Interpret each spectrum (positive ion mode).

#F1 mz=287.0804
90.9810/6.4
90.9912/8.0
91.0180/6.2
127.1187/6.8
143.0423/6.3
177.0668/100.0 C7H14O3P+ (C2H7O3P lost)
189.9811/7.0
191.7784/8.3
200.8183/6.7
262.9709/7.4
Interpretation: Ion C9H21O6P2+, likely [M+H]+ of C9H20O6P2; structure open. Estimated probability 0.74. Retention time: 496 s.
Structure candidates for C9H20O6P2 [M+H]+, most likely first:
  CCC1(COP(C)(=O)OC)COP(C)(=O)OC1, p=0.38
  other, p=0.62

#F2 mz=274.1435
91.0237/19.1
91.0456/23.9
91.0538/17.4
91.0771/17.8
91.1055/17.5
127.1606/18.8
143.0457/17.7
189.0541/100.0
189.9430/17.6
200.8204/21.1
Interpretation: Composition C16H20NO3+; not identified further. Some main peaks are unassigned, so the spectrum may be mixed. Retention time: 466 s.

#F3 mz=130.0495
51.9443/4.7
84.0439/100.0 C4H6NO+ (CH2O2 lost)
89.1198/3.6
91.0560/7.2
91.0623/8.9
91.0707/10.5
91.0807/9.6
91.0869/9.3
91.0985/10.0
91.1119/9.0
Interpretation: Composition C5H8NO3+; not identified further. This scan alone may not settle the call. Estimated probability 0.91. Retention time: 451 s.

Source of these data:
Species: Homo sapiens
Instrument: LTQ Orbitrap
Study design: Postprandial urine metabolomics in a randomized, single-blinded, two-arm trial of bilberry (Vaccinium myrtillus) and blueberry (Vaccinium corymbosum) supplements. Urine was collected at baseline and several times after intake to follow metabolite kinetics. The data were used to test feature-based molecular networking with nutrition-specific spectral libraries.
Time: 60 min
Material: urine
Method: positive ionization, DDA, LTQ Orbitrap
Treatment: bilberry (Vaccinium myrtillus) supplement
Project: FBMN Bilberry Blueberry Intervention Human Trial Urine
Tags: Metabolomics, Clinical trial, Human Urine, High Resolution LC-MS
